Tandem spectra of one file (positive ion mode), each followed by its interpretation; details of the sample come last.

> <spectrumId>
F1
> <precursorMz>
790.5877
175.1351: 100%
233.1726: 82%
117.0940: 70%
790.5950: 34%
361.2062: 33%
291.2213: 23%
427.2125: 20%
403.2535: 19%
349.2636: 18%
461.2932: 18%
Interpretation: Ion formula probably C39H84NO14+. This spectrum alone may not be enough to confirm it. Retention time: 5.8 min.

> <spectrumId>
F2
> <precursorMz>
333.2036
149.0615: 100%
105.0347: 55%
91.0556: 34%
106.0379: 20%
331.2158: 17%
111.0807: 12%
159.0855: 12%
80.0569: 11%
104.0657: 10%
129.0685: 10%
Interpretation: Small ions: 91.0556 C7H7+. Possible markers: 91.0556 (benzyl or tropylium). Retention time: 6.2 min.

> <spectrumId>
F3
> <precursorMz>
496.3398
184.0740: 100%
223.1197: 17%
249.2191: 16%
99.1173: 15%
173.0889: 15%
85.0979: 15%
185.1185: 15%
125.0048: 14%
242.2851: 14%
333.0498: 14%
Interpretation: Ion formula probably C24H51NO7P+. Retention time: 6.3 min.

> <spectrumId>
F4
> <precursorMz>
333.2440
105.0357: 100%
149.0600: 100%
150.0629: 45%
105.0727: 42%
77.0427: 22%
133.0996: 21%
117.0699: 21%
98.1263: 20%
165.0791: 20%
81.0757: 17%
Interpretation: Small ions: 117.0699 C9H9+. Retention time: 6.7 min.

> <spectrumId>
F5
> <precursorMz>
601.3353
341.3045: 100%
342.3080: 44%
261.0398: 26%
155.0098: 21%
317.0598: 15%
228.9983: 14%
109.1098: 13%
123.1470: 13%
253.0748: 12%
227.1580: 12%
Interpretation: A weak lead: LPI 18:0, C27H53O12P, [M+H]+. Retention time: 7.3 min.

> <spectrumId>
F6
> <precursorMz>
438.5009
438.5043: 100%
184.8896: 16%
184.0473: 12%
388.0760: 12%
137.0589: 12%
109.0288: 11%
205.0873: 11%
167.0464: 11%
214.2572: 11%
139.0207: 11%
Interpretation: Ion formula probably C30H64N+. This scan alone may not settle the call. Much of the strong signal is not assigned to this ion. Retention time: 8.7 min.

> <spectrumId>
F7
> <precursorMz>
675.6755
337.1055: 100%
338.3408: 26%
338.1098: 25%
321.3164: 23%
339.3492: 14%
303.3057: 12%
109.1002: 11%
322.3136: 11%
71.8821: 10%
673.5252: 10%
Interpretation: Unassigned. Retention time: 9.1 min.

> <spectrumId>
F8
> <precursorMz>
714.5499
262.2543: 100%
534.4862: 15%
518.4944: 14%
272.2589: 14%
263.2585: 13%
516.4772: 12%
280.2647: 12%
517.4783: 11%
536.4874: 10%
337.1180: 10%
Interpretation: Likely the lipid HexCer 34:2;O3 (C40H75NO9, [M+H]+). Retention time: 9.4 min.

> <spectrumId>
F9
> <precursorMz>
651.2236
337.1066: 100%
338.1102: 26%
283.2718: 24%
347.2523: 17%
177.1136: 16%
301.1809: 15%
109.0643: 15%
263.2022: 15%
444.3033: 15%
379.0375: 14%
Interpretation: Unknown. Retention time: 9.5 min.

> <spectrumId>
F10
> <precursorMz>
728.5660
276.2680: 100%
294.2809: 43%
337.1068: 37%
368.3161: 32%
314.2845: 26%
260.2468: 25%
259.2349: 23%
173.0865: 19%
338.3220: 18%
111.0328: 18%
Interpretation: Ion formula probably C41H78NO9+. Retention time: 9.6 min.

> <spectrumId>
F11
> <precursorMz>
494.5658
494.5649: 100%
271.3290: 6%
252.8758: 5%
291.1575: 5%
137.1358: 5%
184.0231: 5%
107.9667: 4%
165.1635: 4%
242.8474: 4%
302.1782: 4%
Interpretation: Ion formula probably C34H72N+. This scan alone may not settle the call. Retention time: 9.6 min.

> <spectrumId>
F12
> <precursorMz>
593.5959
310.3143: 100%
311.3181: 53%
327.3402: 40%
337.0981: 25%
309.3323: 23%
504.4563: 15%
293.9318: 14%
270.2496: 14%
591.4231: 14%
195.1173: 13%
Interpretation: Likely formula C38H76N2O2 ([M+H]+, ion C38H77N2O2+). Much of the strong signal is not assigned to this ion. Retention time: 9.7 min.

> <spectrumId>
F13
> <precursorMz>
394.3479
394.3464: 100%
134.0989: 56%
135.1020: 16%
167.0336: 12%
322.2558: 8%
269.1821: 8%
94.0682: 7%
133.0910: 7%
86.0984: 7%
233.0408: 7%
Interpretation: Ion formula probably C28H44N+. This scan alone may not settle the call. Retention time: 9.7 min.

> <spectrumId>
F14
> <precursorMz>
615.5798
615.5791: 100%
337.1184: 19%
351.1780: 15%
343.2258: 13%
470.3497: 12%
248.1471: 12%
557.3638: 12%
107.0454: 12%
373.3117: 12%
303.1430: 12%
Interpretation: Ion formula probably C38H76N2NaO2+. This ion alone may not settle the call. Retention time: 9.8 min.

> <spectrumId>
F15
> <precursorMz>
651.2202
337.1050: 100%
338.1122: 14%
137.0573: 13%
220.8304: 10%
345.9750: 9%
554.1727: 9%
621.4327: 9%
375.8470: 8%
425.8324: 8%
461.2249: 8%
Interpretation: Ion formula probably C36H36NaO10+. Retention time: 10.1 min.

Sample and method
Source: Porites
Instrument: maXis
Study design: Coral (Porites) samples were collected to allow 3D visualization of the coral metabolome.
Material: coral tissue
Study: 3D Coral Metabolomics
Tags: coral
Repository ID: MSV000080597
